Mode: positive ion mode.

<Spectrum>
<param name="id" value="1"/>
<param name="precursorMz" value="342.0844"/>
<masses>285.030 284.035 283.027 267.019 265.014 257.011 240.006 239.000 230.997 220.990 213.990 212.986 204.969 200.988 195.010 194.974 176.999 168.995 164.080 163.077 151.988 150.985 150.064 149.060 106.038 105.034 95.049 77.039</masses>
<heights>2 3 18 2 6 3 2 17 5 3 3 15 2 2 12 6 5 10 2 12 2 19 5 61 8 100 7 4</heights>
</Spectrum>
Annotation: Ranked ion formulas (unconfirmed): C13H17N3O6P+ 0.10. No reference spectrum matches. It comes off at 6.0 min.

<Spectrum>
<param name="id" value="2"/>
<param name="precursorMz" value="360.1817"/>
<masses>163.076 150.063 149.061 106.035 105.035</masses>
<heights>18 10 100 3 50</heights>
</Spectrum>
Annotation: Best ion formula, uncertain: C20H26NO5+. It comes off at 6.1 min.
Peaks:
  163.076 C10H11O2+
  149.061 C9H9O2+
  105.035 C7H5O+

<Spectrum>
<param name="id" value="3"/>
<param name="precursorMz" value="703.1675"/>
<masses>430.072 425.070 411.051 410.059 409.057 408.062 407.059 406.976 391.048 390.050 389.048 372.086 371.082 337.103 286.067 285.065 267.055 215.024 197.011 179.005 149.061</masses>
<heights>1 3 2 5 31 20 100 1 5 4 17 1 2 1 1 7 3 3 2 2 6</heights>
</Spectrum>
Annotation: Ranked ion formulas (unconfirmed): C28H35N2O17S+ 0.17. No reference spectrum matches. It comes off at 6.1 min.

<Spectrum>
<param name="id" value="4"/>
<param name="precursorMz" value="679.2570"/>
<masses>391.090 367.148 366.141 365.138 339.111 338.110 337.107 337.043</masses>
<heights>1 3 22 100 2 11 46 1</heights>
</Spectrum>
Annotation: Ranked ion formulas (unconfirmed): C33H43O15+ 0.22; C28H43N2O17+ 0.10; C31H44NaO15+ 0.09. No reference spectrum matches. It comes off at 6.1 min.

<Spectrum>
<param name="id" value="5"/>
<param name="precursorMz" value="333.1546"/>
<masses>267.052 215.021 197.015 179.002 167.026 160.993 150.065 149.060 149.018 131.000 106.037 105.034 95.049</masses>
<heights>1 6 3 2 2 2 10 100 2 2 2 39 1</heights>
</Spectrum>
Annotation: Tentatively Diethylene glycol dibenzoate, O=C(OCCOCCOC(=O)c1ccccc1)c1ccccc1 (C18H18O5, [M+NH4]+). The selected precursor is its M+1 isotope peak. It comes off at 6.2 min.

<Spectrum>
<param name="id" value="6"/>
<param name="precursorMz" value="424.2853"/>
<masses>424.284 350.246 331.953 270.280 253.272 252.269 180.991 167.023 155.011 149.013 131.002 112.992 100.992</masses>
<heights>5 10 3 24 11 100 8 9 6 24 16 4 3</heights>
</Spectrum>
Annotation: Probably LPE O-15:1, C20H42NO6P, as [M+H]+. It comes off at 6.3 min.
Peaks:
  424.284 C20H43NO6P+ (precursor)
  350.246 C17H37NO4P+ (C3H6O2 lost)
  270.280 C17H36NO+
  252.269 C17H34N+
  180.991 C4H6O6P+

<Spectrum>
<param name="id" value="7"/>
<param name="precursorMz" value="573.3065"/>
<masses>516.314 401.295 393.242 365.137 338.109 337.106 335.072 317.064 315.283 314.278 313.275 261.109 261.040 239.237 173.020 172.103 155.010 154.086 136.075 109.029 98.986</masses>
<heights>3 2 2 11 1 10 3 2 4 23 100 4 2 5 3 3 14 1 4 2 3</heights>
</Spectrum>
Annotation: Probably LPI 16:0, C25H49O12P, as [M+H]+. It comes off at 6.4 min.
Peaks:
  313.275 C19H37O3+
  239.237 C16H31O+
  155.010 C3H8O5P+

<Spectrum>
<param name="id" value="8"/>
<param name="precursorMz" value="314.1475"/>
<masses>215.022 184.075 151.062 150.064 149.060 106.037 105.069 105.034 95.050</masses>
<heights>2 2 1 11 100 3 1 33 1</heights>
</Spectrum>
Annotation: No confident formula. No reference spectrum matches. It comes off at 6.4 min.

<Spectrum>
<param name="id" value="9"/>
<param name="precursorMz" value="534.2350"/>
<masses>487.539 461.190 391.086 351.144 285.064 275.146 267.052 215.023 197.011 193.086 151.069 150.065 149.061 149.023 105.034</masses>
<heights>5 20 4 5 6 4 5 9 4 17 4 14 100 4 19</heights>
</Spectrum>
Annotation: The ion is C27H36NO10+. Class: Benzene and substituted derivatives. A better scan would help confirm this. It comes off at 6.5 min.
Peaks:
  351.144 C18H23O7+
  267.052 C12H11O7+
  193.086 C11H13O3+
  149.061 C9H9O2+
  149.023 C8H5O3+
  105.034 C7H5O+

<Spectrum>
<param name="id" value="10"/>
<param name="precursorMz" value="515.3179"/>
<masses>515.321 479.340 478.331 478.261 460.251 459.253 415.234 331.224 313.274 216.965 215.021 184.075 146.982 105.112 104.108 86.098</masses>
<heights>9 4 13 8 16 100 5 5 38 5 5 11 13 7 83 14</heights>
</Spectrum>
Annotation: Losses from the precursor: C4H8 to 459.253. Small ions: 104.108 C5H14NO+, 86.098 C5H12N+. Commonly read as 104.108 (choline), though other structures fit. No confident formula. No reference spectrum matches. It comes off at 6.5 min.

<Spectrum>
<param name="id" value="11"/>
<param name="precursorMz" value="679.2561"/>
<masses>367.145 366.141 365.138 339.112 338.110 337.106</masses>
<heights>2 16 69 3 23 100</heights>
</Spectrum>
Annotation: Likely formula C19H20O5 ([2M+Na]+, ion C38H40NaO10+). This ion alone may not settle the call. It comes off at 6.6 min.

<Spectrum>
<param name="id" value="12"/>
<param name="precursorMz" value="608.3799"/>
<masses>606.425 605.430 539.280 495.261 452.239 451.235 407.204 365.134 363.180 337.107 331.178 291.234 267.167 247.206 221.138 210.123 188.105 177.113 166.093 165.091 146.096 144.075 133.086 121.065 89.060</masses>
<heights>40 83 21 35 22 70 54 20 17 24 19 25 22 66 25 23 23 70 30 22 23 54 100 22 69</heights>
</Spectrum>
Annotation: Best ion formula, uncertain: C26H58NO14+. A better scan would help confirm this. It comes off at 6.9 min.
Peaks:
  365.134 C11H25O13+
  331.178 C16H27O7+
  291.234 C19H31O2+
  247.206 C17H27O+
  221.138 C10H21O5+
  177.113 C8H17O4+
  165.091 C10H13O2+
  133.086 C6H13O3+
  121.065 C8H9O+
  89.060 C4H9O2+

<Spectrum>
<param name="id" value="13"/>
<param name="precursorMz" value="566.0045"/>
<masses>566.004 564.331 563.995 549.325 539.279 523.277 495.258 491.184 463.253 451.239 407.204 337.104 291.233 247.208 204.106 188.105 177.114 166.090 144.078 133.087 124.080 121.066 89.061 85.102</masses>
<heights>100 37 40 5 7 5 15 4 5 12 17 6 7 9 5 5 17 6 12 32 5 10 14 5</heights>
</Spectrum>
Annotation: Small ions: 89.061 C4H9O2+, 85.102 C6H13+. Commonly read as 89.061 (polyethylene glycol unit), though other structures fit. No confident formula. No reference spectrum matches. It comes off at 6.9 min.

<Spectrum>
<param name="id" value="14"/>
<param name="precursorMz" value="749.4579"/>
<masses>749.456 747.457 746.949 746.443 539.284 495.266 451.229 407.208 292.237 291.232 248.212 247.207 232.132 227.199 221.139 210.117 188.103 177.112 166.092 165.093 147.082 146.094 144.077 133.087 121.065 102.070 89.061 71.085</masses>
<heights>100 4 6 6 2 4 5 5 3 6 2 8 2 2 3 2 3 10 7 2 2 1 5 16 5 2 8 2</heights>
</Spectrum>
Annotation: Small ions: 89.061 C4H9O2+, 71.085 C5H11+. Commonly read as 89.061 (polyethylene glycol unit), though other structures fit. No confident formula. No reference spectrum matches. It comes off at 6.9 min.

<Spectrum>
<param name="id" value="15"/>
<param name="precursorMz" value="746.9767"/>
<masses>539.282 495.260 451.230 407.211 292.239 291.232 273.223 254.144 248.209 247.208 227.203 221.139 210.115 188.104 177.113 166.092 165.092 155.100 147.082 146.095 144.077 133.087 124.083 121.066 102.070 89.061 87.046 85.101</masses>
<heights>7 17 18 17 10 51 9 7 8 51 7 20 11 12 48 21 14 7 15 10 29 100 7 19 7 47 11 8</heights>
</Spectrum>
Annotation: Small ions: 89.061 C4H9O2+, 87.046 C4H7O2+, 85.101 C6H13+. Commonly read as 89.061 (polyethylene glycol unit), though other structures fit. No confident formula. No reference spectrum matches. It comes off at 6.9 min.

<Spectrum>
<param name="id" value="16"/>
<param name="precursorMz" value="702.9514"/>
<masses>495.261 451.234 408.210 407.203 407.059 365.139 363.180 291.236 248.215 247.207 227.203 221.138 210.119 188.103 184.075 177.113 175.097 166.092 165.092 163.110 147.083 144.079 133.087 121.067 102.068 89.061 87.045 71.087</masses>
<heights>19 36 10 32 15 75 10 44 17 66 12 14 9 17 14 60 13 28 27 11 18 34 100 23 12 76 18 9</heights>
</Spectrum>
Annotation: Small ions: 89.061 C4H9O2+, 87.045 C4H7O2+, 71.087 C5H11+. Commonly read as 89.061 (polyethylene glycol unit), though other structures fit. No confident formula. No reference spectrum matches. It comes off at 7.0 min.

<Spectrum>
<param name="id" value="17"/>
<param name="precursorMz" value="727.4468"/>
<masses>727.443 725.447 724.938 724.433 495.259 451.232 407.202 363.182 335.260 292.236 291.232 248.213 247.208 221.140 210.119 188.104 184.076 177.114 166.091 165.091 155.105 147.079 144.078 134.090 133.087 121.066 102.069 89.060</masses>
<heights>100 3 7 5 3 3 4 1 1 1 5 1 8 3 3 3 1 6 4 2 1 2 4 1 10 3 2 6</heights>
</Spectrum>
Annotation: Small ions: 89.060 C4H9O2+. Commonly read as 89.060 (polyethylene glycol unit), though other structures fit. No confident formula. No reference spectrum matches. It comes off at 7.0 min.

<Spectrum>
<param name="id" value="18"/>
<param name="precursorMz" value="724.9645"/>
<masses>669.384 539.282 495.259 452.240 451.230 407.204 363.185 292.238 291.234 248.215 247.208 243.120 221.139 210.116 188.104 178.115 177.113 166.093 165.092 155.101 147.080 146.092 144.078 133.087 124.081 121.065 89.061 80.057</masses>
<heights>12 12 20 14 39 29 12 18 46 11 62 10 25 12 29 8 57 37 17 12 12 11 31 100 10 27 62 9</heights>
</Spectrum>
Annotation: Small ions: 89.061 C4H9O2+. Commonly read as 89.061 (polyethylene glycol unit), though other structures fit. No confident formula. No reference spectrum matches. It comes off at 7.0 min.

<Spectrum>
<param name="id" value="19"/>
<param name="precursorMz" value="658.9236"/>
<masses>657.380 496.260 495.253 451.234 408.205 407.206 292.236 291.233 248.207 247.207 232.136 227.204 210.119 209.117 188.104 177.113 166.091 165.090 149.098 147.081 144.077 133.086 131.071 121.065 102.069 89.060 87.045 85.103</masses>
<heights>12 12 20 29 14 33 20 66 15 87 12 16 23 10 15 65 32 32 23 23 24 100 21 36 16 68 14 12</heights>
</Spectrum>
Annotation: Small ions: 89.060 C4H9O2+, 87.045 C4H7O2+, 85.103 C6H13+. Commonly read as 89.060 (polyethylene glycol unit), though other structures fit. No confident formula. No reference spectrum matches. It comes off at 7.0 min.

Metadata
Organism: Homo sapiens
Acquired on: maXis
Preparation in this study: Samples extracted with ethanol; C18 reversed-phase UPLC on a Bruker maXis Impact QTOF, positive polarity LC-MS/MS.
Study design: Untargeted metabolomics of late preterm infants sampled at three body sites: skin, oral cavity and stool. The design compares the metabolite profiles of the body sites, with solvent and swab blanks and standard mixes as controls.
Clinical group: healthy late preterm infant
Material: feces
Method: C18 RP-UPLC maXis Impact positive mode
Accession: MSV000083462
